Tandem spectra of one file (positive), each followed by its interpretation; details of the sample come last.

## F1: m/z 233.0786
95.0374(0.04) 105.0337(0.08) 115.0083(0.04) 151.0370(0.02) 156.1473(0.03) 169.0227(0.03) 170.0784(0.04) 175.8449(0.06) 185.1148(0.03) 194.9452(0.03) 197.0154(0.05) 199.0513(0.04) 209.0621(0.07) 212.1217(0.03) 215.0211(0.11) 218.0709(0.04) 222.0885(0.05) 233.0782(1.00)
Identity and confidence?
Composition C11H14NaO4+; not identified further. This ion alone may not settle the call. Retention time: 230 s.

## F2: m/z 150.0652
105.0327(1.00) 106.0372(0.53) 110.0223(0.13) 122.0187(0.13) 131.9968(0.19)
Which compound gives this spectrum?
Best ion formula, uncertain: C7H8N3O+. Retention time: 262 s.

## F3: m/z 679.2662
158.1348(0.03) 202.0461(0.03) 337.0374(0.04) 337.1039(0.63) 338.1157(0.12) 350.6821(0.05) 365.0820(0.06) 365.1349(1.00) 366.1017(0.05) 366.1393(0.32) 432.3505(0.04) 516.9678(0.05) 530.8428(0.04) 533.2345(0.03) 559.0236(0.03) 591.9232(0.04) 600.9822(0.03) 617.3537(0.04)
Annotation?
Formula candidates: C27H43N4O16+ (64% of fragment height). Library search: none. Retention time: 99 s.

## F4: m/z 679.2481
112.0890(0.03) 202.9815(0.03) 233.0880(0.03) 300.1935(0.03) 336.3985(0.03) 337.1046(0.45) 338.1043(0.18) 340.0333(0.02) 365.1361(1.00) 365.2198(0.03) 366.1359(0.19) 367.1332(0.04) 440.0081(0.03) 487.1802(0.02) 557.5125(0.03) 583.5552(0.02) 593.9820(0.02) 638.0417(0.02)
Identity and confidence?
Best ion formula, uncertain: C35H35N8O5S+. A better scan would help confirm this. Retention time: 178 s.
Candidates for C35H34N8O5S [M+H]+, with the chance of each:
- [C-]#[N+]C(=Cc1cc2c(s1)-c1ccc(N(C)CCOC(=O)NCc3ccc(COc4nc(N)nc5nc[nH]c45)cc3)cc1C2(C)C)C(=O)OC 13%
- COC(=O)C(C#N)=Cc1cc2c(s1)-c1ccc(N(C)CCOC(=O)NCc3ccc(COc4nc(N)nc5nc[nH]c45)cc3)cc1C2(C)C 7%
- none of these 80%

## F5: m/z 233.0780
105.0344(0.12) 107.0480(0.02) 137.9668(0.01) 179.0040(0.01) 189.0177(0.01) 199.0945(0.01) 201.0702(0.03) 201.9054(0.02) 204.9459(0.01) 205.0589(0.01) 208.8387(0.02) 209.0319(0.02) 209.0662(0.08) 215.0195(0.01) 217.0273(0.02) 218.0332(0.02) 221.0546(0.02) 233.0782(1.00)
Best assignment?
Composition C11H14NaO4+; not identified further. This ion alone may not settle the call. Retention time: 89 s.

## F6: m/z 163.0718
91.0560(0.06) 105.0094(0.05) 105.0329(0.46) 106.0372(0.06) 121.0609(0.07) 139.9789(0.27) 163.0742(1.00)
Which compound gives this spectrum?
Best ion formula, uncertain: C8H12NaO2+. A better scan would help confirm this. Retention time: 122 s.

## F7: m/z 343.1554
95.0463(0.02) 95.0875(0.02) 105.0324(0.15)(C7H5O+) 109.0978(0.02) 131.0020(0.01) 149.0612(0.03) 163.0755(1.00)(C10H11O2+) 164.0777(0.11) 165.0687(0.01) 196.8990(0.01) 201.0082(0.01) 215.0198(0.02) 252.9184(0.02) 264.9998(0.02) 275.8252(0.01) 295.9170(0.02) 313.2007(0.02) 328.7949(0.02)
Best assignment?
[M+H]+ of C20H22O5; probably Di(propylene glycol) dibenzoate, CC(COCC(C)OC(=O)c1ccccc1)OC(=O)c1ccccc1 or a near isomer. A better scan would help confirm this. Retention time: 48 s.
Candidates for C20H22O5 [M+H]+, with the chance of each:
- Di(propylene glycol) dibenzoate, CC(COCC(C)OC(=O)c1ccccc1)OC(=O)c1ccccc1 40%
- 2-(2-benzoyloxypropoxy)propyl benzoate, CC(COC(=O)c1ccccc1)OCC(C)OC(=O)c1ccccc1 9%
- 3-(3-benzoyloxypropoxy)propyl benzoate, O=C(OCCCOCCCOC(=O)c1ccccc1)c1ccccc1 8%
- 2-(1-benzoyloxypropan-2-yloxy)propyl benzoate, CC(COC(=O)c1ccccc1)OC(C)COC(=O)c1ccccc1 7%
- none of these 36%

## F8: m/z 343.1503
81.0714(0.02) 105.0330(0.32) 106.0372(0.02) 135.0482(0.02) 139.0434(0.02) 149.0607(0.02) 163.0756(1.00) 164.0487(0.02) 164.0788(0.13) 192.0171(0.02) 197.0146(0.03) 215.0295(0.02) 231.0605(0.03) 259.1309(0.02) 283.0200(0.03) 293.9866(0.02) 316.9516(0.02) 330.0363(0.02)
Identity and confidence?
Formula candidates: C15H23N2O7+ (57% of fragment height). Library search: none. Retention time: 152 s.

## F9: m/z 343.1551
97.0993(0.02) 105.0329(0.29)(C7H5O+) 106.0375(0.02) 149.0584(0.05) 150.0654(0.02) 156.0430(0.03) 163.0746(1.00)(C10H11O2+) 164.0807(0.19) 227.1471(0.02) 239.2341(0.03) 248.0223(0.02) 267.0224(0.04) 272.9281(0.02) 278.9157(0.03) 283.0285(0.04) 300.0478(0.03) 326.0173(0.04) 328.0716(0.02)
Annotation?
[M+H]+ of C20H22O5; a weak lead is Di(propylene glycol) dibenzoate, CC(COCC(C)OC(=O)c1ccccc1)OC(=O)c1ccccc1 or something close to it. A better scan would help confirm this. Retention time: 126 s.
Candidates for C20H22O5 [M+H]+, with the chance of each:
- Di(propylene glycol) dibenzoate, CC(COCC(C)OC(=O)c1ccccc1)OC(=O)c1ccccc1 45%
- 2-(2-benzoyloxypropoxy)propyl benzoate, CC(COC(=O)c1ccccc1)OCC(C)OC(=O)c1ccccc1 6%
- 3-(3-benzoyloxypropoxy)propyl benzoate, O=C(OCCCOCCCOC(=O)c1ccccc1)c1ccccc1 5%
- none of these 44%

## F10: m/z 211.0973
77.0289(0.05) 105.0316(0.12) 106.0392(0.04) 117.0067(0.03) 123.0400(0.04) 149.0594(1.00)(C9H9O2+) 150.0410(0.04) 179.0004(0.04) 186.9652(0.11) 193.1305(0.05) 195.1217(0.03) 195.9732(0.04) 211.0976(0.06)(C11H15O4+ precursor)
What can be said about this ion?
[M+H]+ of C11H14O4; best candidate, uncertain: 2-(2-Hydroxyethoxy)ethyl benzoate, O=C(OCCOCCO)c1ccccc1. Class: Benzene and substituted derivatives. A better scan would help confirm this. Retention time: 80 s.
Candidates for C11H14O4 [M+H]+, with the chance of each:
- 2-(2-Hydroxyethoxy)ethyl benzoate, O=C(OCCOCCO)c1ccccc1 65%
- none of these 35%

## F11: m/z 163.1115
77.0380(0.10)(C6H5+) 83.0127(0.10) 95.0497(0.10)(C6H7O+) 99.0473(0.11) 105.0334(1.00)(C7H5O+) 107.0496(0.27)(C7H7O+) 108.0502(0.21) 120.0956(0.13) 124.0890(0.07) 133.0665(0.12) 139.0275(0.12) 149.9794(0.07)
What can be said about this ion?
Likely formula C11H14O ([M+H]+, ion C11H15O+). Retention time: 240 s.
Candidates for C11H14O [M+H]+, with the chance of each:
- 3-butan-2-yl-3H-cyclopenta[c]furan, CCC(C)C1OC=C2C=CC=C21 13%
- 3-pentyl-7-oxabicyclo[4.1.0]hepta-1(6),2,4-triene, CCCCCc1ccc2c(c1)O2 3%
- none of these 84%

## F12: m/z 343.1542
99.0807(0.02) 105.0336(0.18)(C7H5O+) 149.9243(0.02) 149.9416(0.03) 163.0742(1.00)(C10H11O2+) 163.1329(0.06) 164.0785(0.10) 214.1935(0.03) 215.0226(0.02) 233.0654(0.03) 246.9148(0.03) 256.0825(0.04) 283.0276(0.04) 288.0285(0.03) 290.9583(0.02) 301.0919(0.02) 319.9858(0.03) 326.0223(0.03)
Which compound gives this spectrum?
[M+H]+ of C20H22O5; a weak lead is Di(propylene glycol) dibenzoate, CC(COCC(C)OC(=O)c1ccccc1)OC(=O)c1ccccc1 or something close to it. A better scan would help confirm this. Retention time: 253 s.
Candidates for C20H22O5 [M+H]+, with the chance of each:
- Di(propylene glycol) dibenzoate, CC(COCC(C)OC(=O)c1ccccc1)OC(=O)c1ccccc1 36%
- 3-(3-benzoyloxypropoxy)propyl benzoate, O=C(OCCCOCCCOC(=O)c1ccccc1)c1ccccc1 4%
- 2-(2-benzoyloxypropoxy)propyl benzoate, CC(COC(=O)c1ccccc1)OCC(C)OC(=O)c1ccccc1 3%
- none of these 57%

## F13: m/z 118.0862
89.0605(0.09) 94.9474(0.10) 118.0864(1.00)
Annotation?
Composition C5H12NO2+; not identified further. A better scan would help confirm this. Retention time: 38 s.

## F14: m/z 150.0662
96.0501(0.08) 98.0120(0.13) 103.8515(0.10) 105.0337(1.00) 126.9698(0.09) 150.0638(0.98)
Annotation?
Likely formula C7H7N3O ([M+H]+, ion C7H8N3O+). Retention time: 178 s.

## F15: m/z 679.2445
121.8320(0.03) 249.0077(0.04)(C9H5N4O3S+) 307.9816(0.03) 332.8284(0.03) 337.0706(0.05) 337.1063(0.68) 338.1136(0.04) 339.1153(0.03) 364.2123(0.03) 365.0609(0.03) 365.1357(1.00) 366.1364(0.24) 367.1425(0.05) 507.9660(0.03) 508.8474(0.04) 527.1798(0.03) 605.0627(0.03) 610.8693(0.03)
Best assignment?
Best ion formula, uncertain: C35H35N8O5S+. A better scan would help confirm this. Retention time: 36 s.
Candidates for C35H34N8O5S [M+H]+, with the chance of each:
- [C-]#[N+]C(=Cc1cc2c(s1)-c1ccc(N(C)CCOC(=O)NCc3ccc(COc4nc(N)nc5nc[nH]c45)cc3)cc1C2(C)C)C(=O)OC 19%
- COC(=O)C(C#N)=Cc1cc2c(s1)-c1ccc(N(C)CCOC(=O)NCc3ccc(COc4nc(N)nc5nc[nH]c45)cc3)cc1C2(C)C 8%
- none of these 73%

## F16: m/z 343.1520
105.0322(0.20) 106.0352(0.02) 113.0250(0.02) 132.9762(0.02) 149.0621(0.02) 163.0748(1.00)(C10H11O2+) 164.0779(0.20) 202.9720(0.02) 205.0656(0.02) 239.0007(0.02) 253.1829(0.02) 283.0765(0.02) 303.0195(0.02) 303.1935(0.02) 319.0757(0.02) 335.0409(0.02) 341.2279(0.02) 341.2669(0.03)
What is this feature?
[M+H]+ of C20H22O5; a weak lead is Di(propylene glycol) dibenzoate, CC(COCC(C)OC(=O)c1ccccc1)OC(=O)c1ccccc1 or something close to it. A better scan would help confirm this. Retention time: 91 s.
Candidates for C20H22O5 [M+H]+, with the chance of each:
- Di(propylene glycol) dibenzoate, CC(COCC(C)OC(=O)c1ccccc1)OC(=O)c1ccccc1 36%
- 2-(2-benzoyloxypropoxy)propyl benzoate, CC(COC(=O)c1ccccc1)OCC(C)OC(=O)c1ccccc1 6%
- 3-(3-benzoyloxypropoxy)propyl benzoate, O=C(OCCCOCCCOC(=O)c1ccccc1)c1ccccc1 5%
- none of these 53%

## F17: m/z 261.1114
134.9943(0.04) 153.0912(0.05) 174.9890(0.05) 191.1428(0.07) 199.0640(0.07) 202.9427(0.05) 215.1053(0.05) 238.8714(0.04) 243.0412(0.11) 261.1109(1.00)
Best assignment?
Best ion formula, uncertain: C15H17O4+. A better scan would help confirm this. Retention time: 195 s.

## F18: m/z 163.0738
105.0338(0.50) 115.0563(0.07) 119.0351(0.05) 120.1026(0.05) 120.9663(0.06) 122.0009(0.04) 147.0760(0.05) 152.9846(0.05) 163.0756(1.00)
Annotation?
Formula: undetermined. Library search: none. Retention time: 217 s.

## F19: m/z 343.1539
105.0337(0.13)(C7H5O+) 106.0392(0.03) 141.0684(0.01) 150.0645(0.01) 154.0929(0.02) 163.0742(1.00)(C10H11O2+) 164.0797(0.12) 191.0301(0.01) 194.9170(0.01) 203.0069(0.02) 215.0196(0.02) 230.0658(0.01) 267.1161(0.02) 271.0910(0.02) 280.9602(0.01) 300.9481(0.02) 308.0327(0.01) 334.6671(0.02)
Best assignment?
[M+H]+ of C20H22O5; a weak lead is Di(propylene glycol) dibenzoate, CC(COCC(C)OC(=O)c1ccccc1)OC(=O)c1ccccc1 or something close to it. A better scan would help confirm this. Retention time: 177 s.
Candidates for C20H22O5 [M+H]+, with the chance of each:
- Di(propylene glycol) dibenzoate, CC(COCC(C)OC(=O)c1ccccc1)OC(=O)c1ccccc1 42%
- 2-(2-benzoyloxypropoxy)propyl benzoate, CC(COC(=O)c1ccccc1)OCC(C)OC(=O)c1ccccc1 7%
- 3-(3-benzoyloxypropoxy)propyl benzoate, O=C(OCCCOCCCOC(=O)c1ccccc1)c1ccccc1 6%
- none of these 45%

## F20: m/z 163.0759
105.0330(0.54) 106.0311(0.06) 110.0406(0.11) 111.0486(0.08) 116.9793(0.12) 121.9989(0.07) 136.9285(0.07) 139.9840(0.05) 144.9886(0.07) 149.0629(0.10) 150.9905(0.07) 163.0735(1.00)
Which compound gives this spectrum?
Formula candidates: C10H11O2+ (21% of fragment height). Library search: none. Retention time: 232 s.

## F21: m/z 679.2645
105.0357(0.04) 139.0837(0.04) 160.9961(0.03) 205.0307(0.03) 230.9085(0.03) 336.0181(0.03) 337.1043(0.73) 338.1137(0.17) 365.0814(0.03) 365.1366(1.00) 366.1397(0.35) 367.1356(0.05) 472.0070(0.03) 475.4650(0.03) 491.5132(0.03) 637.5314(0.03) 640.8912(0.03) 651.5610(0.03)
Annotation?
Formula candidates: C39H39N2O9+ (66% of fragment height). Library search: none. Retention time: 180 s.

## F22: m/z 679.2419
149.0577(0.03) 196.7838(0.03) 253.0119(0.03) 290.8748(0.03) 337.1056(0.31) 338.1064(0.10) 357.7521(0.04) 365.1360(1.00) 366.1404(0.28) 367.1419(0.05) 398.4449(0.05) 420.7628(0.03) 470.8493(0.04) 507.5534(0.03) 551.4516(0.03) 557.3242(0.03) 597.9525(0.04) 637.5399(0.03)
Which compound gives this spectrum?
Best ion formula, uncertain: C35H35N8O5S+. A better scan would help confirm this. Retention time: 67 s.
Candidates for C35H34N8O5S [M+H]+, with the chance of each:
- [C-]#[N+]C(=Cc1cc2c(s1)-c1ccc(N(C)CCOC(=O)NCc3ccc(COc4nc(N)nc5nc[nH]c45)cc3)cc1C2(C)C)C(=O)OC 19%
- COC(=O)C(C#N)=Cc1cc2c(s1)-c1ccc(N(C)CCOC(=O)NCc3ccc(COc4nc(N)nc5nc[nH]c45)cc3)cc1C2(C)C 11%
- none of these 70%

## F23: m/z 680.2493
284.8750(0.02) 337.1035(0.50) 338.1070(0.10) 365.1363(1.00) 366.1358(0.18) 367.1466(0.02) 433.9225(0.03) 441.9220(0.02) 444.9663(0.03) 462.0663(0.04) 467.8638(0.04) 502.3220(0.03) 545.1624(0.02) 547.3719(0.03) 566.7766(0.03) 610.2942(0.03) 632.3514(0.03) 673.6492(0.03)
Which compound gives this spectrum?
Best ion formula, uncertain: C35H35N8O5S+. What was isolated is the M+1 isotope of that ion. Retention time: 83 s.

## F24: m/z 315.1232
105.0332(0.11)(C7H5O+) 149.0599(1.00)(C9H9O2+) 150.0622(0.11) 253.0919(0.02) 313.2365(0.02)
What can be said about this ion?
[M+H]+ of C18H18O5; best candidate, uncertain: Diethylene glycol dibenzoate, O=C(OCCOCCOC(=O)c1ccccc1)c1ccccc1. Retention time: 264 s.
Candidates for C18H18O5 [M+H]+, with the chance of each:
- Diethylene glycol dibenzoate, O=C(OCCOCCOC(=O)c1ccccc1)c1ccccc1 62%
- none of these 38%

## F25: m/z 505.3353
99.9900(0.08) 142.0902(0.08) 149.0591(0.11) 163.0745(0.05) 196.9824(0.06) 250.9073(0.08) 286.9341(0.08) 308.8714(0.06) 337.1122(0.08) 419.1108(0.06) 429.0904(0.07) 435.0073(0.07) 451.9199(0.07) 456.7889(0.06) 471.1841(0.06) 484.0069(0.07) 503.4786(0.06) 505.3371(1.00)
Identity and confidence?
Best ion formula, uncertain: C24H50NaO9+. This ion alone may not settle the call. Retention time: 254 s.

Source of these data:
Mass spectrometer: maXis
Sample metadata: run type: blank
Project: Danone fermentation study
Keywords: fecal, fermentation, fermented foods
